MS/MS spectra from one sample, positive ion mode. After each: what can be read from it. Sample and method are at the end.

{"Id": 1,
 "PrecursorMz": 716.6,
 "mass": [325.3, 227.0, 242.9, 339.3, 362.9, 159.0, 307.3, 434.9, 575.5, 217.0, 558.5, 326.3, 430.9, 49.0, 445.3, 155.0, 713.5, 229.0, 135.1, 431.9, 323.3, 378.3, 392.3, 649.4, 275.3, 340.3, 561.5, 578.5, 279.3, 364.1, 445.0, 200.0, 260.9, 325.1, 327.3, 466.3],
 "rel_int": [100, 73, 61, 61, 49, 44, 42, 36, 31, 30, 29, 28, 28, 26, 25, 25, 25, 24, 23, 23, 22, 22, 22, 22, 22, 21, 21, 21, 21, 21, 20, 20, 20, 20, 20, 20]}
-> Tentative composition C40H79NO7P+. This scan alone may not settle the call. It comes off at 13.1 min.

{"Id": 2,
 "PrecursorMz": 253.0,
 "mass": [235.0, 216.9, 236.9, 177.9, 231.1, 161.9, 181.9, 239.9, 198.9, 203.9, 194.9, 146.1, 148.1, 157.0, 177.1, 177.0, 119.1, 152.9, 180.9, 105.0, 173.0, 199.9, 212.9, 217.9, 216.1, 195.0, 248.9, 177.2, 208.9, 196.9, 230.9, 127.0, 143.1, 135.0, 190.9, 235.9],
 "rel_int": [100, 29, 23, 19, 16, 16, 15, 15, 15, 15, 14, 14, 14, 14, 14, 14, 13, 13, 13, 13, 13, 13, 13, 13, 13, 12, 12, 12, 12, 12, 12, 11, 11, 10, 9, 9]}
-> Likely inorganic or metal-containing ion. It comes off at 3.7 min.

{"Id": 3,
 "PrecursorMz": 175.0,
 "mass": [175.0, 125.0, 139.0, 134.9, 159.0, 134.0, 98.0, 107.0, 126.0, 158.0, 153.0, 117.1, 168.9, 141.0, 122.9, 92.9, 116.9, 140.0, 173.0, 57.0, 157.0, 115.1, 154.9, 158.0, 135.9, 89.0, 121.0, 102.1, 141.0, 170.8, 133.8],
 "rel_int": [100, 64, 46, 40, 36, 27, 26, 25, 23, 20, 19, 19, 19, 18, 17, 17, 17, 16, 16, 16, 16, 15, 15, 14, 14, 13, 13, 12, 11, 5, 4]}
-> Likely inorganic or metal-containing ion. It comes off at 4.1 min.

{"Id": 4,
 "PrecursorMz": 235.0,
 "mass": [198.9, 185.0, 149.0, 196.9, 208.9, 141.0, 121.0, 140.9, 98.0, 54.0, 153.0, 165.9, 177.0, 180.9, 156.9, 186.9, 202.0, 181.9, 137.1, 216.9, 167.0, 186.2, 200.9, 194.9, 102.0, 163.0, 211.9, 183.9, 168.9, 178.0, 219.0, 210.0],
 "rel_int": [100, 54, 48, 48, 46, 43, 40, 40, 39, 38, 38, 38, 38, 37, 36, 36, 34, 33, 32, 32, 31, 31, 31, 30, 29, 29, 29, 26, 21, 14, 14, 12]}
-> Likely inorganic or metal-containing ion. It comes off at 3.7 min.

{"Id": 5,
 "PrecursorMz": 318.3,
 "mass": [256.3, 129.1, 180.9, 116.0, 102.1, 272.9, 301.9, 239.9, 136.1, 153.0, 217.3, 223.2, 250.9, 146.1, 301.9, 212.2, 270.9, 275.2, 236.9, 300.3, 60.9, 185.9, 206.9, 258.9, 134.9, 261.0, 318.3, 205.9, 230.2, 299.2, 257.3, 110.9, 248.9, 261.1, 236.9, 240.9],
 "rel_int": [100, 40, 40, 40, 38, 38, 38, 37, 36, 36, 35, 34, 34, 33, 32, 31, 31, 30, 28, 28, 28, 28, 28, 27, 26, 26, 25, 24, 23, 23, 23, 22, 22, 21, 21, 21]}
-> Tentative composition C18H40NO3+. This scan alone may not settle the call. It comes off at 4.0 min.

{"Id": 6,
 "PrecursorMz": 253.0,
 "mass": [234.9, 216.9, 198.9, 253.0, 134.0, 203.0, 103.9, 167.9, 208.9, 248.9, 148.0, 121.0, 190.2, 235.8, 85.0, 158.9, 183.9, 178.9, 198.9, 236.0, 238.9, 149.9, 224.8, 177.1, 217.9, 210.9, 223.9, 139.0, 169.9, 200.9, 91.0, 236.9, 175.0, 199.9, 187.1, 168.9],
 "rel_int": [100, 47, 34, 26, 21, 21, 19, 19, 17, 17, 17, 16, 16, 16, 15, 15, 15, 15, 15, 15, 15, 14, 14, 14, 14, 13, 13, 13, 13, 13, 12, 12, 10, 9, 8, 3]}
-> Likely inorganic or metal-containing ion. It comes off at 13.6 min.

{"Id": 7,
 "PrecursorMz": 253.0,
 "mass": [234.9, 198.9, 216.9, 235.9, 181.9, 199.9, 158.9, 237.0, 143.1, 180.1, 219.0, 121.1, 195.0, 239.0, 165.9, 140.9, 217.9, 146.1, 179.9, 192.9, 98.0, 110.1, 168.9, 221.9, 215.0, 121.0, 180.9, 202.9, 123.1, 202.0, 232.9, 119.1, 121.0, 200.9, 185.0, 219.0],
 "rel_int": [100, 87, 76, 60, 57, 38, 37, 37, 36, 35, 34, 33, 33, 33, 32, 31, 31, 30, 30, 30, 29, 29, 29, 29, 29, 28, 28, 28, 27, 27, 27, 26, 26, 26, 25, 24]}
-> Likely inorganic or metal-containing ion. It comes off at 3.7 min.

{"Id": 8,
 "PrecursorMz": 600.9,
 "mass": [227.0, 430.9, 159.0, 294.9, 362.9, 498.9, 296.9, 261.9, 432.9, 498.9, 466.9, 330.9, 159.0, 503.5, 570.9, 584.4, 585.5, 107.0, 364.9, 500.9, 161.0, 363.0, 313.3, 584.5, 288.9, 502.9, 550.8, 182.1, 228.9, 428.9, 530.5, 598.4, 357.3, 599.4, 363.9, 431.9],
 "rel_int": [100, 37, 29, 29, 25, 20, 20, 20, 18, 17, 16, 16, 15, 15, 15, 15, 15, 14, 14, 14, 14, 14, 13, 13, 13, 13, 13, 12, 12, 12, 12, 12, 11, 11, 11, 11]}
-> Likely inorganic or metal-containing ion. It comes off at 13.2 min.

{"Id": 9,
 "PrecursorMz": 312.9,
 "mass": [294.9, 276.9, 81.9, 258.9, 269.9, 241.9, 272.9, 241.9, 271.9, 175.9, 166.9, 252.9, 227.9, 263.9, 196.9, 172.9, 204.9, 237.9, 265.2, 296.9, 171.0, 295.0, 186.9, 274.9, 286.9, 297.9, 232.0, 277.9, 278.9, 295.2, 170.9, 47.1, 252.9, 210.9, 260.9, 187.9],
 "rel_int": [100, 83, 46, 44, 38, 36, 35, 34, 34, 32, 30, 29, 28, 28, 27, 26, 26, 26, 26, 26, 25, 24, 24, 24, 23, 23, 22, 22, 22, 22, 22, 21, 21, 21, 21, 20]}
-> Likely inorganic or metal-containing ion. It comes off at 13.8 min.

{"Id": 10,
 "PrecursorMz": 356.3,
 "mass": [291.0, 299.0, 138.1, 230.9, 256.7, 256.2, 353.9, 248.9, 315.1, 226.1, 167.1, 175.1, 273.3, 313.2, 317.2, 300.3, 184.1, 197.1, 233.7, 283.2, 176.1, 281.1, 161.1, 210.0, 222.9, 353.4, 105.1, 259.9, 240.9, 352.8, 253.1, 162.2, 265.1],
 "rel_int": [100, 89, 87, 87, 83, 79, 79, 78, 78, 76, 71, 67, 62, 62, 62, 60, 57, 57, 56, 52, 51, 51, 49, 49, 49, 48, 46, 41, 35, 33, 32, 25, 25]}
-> Tentative composition C18H39NNaO4+. This ion alone may not settle the call. It comes off at 4.6 min.

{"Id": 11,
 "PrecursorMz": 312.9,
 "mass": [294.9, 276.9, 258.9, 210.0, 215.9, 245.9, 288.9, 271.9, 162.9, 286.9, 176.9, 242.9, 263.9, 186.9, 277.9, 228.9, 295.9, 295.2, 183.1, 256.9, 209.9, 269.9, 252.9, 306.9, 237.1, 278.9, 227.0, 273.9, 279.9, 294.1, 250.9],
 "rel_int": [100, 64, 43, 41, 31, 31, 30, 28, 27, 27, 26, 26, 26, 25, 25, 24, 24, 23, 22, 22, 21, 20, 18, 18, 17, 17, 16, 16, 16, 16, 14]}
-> Likely inorganic or metal-containing ion. It comes off at 13.5 min.

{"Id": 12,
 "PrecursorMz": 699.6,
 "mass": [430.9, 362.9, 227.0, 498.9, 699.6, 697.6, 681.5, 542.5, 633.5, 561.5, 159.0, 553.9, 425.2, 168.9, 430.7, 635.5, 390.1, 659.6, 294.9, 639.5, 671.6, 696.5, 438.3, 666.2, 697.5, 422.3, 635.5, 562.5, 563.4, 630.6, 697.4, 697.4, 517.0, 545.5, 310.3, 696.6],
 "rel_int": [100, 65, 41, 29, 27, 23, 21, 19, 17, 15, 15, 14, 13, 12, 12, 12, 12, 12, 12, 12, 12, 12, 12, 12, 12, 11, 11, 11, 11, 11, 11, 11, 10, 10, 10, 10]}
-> Likely inorganic or metal-containing ion. It comes off at 10.9 min.

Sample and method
Source given for the study: Bryozoan and Tunicates
Acquired on: maXis
Preparation in this study: Invertebrate extracts analysed by UPLC-MS/MS on a maXis instrument.
Study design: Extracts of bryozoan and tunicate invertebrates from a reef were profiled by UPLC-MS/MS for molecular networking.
This injection: method: UPLC-MS/MS, maXis; material: invertebrate extract (bryozoan or tunicate)
Study: Moorea Reef Invertebrate Interactions UPLC MS/MS
Keywords: SILAC, Yeast
